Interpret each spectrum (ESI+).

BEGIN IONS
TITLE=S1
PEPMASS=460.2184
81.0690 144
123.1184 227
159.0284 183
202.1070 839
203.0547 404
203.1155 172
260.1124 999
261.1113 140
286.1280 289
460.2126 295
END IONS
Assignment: Low-mass fragments fit 123.1184 C9H15+. Observed at 2.9 min.

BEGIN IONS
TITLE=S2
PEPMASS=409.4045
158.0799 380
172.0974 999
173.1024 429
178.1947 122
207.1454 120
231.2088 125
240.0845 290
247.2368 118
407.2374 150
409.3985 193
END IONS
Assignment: Not annotated. Observed at 10.4 min.

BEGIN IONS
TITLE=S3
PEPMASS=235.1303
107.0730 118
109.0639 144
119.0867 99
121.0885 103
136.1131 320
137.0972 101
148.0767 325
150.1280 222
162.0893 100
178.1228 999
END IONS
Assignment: No annotation. Observed at 5.1 min.

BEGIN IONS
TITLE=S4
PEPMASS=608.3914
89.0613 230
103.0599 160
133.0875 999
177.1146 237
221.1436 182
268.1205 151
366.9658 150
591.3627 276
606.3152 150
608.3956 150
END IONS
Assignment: Ion formula probably C26H58NO14+. This scan alone may not settle the call. Much of the strong signal is not assigned to this ion. Observed at 3.4 min.

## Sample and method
Source given for the study: environmental samples
Mass spectrometer: maXis
Preparation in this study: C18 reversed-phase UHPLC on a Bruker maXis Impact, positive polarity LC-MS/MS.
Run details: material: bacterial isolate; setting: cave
Data set: Cave Bacteria Metabolic Profiling
Tags: Cave Bacteria
